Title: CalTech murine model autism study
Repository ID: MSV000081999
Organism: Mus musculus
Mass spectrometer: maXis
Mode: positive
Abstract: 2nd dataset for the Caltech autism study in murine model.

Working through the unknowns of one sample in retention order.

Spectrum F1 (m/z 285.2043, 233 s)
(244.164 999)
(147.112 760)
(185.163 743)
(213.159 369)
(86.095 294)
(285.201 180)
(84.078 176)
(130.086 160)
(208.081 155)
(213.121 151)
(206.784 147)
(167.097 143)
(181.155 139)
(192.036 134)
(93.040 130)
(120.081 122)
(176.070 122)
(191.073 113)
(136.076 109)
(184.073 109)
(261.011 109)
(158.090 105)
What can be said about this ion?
Fragments with one fitting formula: 120.081 C8H10N+, 86.095 C5H12N+. Formula: undetermined. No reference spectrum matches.

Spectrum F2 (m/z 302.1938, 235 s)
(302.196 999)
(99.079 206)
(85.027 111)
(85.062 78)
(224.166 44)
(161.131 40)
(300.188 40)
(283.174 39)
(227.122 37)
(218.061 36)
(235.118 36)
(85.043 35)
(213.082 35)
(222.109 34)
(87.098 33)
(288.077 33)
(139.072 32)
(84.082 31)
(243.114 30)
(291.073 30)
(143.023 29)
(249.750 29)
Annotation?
Ion formula probably C15H28NO5+. This scan alone may not settle the call.

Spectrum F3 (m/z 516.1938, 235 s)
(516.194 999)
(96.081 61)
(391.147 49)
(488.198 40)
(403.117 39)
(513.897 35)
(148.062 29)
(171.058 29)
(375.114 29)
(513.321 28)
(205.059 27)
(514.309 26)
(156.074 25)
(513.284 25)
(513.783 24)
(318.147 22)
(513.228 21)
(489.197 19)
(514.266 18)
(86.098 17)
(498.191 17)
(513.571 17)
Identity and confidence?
Losses from the precursor: CO to 488.198. Fragments with one fitting formula: 96.081 C6H10N+. Formula: undetermined. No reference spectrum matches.

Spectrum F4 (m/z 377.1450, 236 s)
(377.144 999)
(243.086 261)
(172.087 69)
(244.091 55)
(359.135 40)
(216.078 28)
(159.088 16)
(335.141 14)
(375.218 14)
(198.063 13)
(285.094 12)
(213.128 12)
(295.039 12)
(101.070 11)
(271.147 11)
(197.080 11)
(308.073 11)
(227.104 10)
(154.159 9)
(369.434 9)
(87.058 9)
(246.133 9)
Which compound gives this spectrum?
[M+H]+ of C17H20N4O6; best candidate, uncertain: Riboflavin, Cc1cc2nc3c(=O)[nH]c(=O)nc-3n(CC(O)C(O)C(O)CO)c2cc1C.
Structure candidates for C17H20N4O6 [M+H]+, most likely first: Riboflavin, Cc1cc2nc3c(=O)[nH]c(=O)nc-3n(CC(O)C(O)C(O)CO)c2cc1C 0.57 | something else 0.43
Assigned peaks: 377.144 C17H21N4O6+ precursor | 359.135 C17H19N4O5+ (H2O lost) | 216.078 C16H10N+ | 197.080 C11H9N4+ | 172.087 C10H10N3+ | 101.070 C4H9N2O+

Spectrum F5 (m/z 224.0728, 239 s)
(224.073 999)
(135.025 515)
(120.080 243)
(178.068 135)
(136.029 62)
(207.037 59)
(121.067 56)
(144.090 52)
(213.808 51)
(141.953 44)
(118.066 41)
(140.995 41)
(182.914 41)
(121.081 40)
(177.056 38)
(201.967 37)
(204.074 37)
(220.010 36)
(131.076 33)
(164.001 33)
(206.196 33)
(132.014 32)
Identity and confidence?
Ion formula probably C11H14NO2S+.
Structure candidates for C11H13NO2S [M+H]+, most likely first: 2-benzyl-1,3-thiazolidine-4-carboxylic acid, O=C(O)C1CSC(Cc2ccccc2)N1 0.14 | 2-(4-methylphenyl)-1,3-thiazolidine-4-carboxylic acid, Cc1ccc(C2NC(C(=O)O)CS2)cc1 0.04 | something else 0.82
Assigned peaks: 224.073 C11H14NO2S+ precursor | 178.068 C10H12NS+ (CH2O2 lost) | 135.025 C8H7S+ (C3H7NO2 lost) | 120.080 C8H10N+

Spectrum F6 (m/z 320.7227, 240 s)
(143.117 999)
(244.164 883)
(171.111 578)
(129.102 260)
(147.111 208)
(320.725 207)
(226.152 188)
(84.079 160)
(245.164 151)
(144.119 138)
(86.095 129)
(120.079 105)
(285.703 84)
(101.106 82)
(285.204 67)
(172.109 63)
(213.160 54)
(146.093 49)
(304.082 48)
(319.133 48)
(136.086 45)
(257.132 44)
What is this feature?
Fragments with one fitting formula: 101.106 C5H13N2+, 86.095 C5H12N+, 84.079 C5H10N+. Formula: undetermined. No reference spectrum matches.

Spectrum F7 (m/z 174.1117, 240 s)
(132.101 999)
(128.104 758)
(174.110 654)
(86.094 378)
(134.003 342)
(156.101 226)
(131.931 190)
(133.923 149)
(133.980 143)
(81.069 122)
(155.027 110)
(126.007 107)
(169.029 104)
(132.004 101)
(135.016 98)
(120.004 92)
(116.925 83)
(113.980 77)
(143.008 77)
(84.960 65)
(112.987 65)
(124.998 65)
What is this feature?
C8H16NO3+; most likely C8H15NO3 as [M+H]+. No structure assigned.

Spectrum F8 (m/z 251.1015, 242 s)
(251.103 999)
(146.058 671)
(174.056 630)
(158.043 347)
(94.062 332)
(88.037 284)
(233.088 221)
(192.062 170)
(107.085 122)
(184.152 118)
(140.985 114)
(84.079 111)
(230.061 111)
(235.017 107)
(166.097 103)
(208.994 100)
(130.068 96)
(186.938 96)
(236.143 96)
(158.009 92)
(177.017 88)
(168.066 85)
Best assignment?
Tentatively 2-acetamido-4-(2-aminophenyl)-4-oxobutanoic acid, CC(=O)NC(CC(=O)c1ccccc1N)C(=O)O or a related isomer (C12H14N2O4, [M+H]+).

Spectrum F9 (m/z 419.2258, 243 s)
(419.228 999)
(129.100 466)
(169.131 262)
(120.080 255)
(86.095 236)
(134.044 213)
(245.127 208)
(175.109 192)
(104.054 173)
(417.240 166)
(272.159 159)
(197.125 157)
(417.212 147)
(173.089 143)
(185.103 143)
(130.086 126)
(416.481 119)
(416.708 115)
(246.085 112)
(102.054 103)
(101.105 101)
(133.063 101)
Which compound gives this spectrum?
Fragments with one fitting formula: 130.086 C6H12NO2+, 120.080 C8H10N+, 102.054 C4H8NO2+, 101.105 C5H13N2+, 86.095 C5H12N+. Formula: undetermined. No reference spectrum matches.

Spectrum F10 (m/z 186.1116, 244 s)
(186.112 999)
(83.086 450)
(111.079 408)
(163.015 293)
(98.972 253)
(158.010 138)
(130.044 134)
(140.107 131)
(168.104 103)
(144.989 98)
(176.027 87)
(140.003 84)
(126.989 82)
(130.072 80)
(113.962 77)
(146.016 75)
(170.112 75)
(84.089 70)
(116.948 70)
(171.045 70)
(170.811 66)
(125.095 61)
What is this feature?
C9H16NO3+; most likely C9H15NO3 as [M+H]+. No structure assigned.

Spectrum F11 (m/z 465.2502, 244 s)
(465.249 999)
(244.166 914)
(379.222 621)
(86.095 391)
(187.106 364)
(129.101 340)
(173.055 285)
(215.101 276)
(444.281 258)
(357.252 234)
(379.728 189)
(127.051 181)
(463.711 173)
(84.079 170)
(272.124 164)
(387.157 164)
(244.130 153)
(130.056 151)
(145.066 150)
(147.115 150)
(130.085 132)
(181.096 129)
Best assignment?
Fragments with one fitting formula: 86.095 C5H12N+, 84.079 C5H10N+. Formula: undetermined. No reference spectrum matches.

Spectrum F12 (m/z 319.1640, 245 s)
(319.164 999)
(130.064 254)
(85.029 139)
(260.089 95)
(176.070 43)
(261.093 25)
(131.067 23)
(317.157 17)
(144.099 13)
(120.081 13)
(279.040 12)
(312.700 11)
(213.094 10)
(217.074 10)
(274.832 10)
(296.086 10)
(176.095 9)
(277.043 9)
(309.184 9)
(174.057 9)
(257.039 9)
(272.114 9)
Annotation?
[M+H]+ of C17H22N2O4; best candidate, uncertain: C[N+](C)(C)CC(CC(=O)[O-])OC(=O)Cc1c[nH]c2ccccc12.
Structure candidates for C17H22N2O4 [M+H]+, most likely first: C[N+](C)(C)CC(CC(=O)[O-])OC(=O)Cc1c[nH]c2ccccc12 0.60 | something else 0.40
Assigned peaks: 319.164 C17H23N2O4+ precursor | 260.089 C14H14NO4+ (C3H9N lost) | 217.074 C15H9N2+ | 176.070 C10H10NO2+ | 130.064 C9H8N+ | 120.081 C8H10N+ | 85.029 C4H5O2+

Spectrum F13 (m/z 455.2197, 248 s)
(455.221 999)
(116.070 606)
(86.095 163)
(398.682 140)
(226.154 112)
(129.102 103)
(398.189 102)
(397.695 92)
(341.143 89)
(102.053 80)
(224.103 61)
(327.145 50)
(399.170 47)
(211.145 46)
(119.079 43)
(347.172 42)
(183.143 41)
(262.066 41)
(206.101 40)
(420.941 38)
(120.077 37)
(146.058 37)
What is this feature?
Fragments with one fitting formula: 116.070 C5H10NO2+, 102.053 C4H8NO2+, 86.095 C5H12N+. Formula: undetermined. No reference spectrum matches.

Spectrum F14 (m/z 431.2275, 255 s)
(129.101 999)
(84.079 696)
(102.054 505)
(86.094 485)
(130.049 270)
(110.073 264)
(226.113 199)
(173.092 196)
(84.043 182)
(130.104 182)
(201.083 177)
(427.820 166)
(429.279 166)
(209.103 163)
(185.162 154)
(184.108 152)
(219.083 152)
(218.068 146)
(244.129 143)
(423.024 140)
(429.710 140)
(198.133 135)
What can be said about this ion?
Fragments with one fitting formula: 130.049 C5H8NO3+, 102.054 C4H8NO2+. Formula: undetermined. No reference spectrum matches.

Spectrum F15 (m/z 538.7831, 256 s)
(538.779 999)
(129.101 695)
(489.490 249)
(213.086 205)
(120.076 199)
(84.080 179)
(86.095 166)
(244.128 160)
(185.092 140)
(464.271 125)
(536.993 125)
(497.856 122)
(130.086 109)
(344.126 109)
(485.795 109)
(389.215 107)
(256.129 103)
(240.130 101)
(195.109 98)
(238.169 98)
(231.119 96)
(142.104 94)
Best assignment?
Fragments with one fitting formula: 86.095 C5H12N+, 84.080 C5H10N+. Formula: undetermined. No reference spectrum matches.
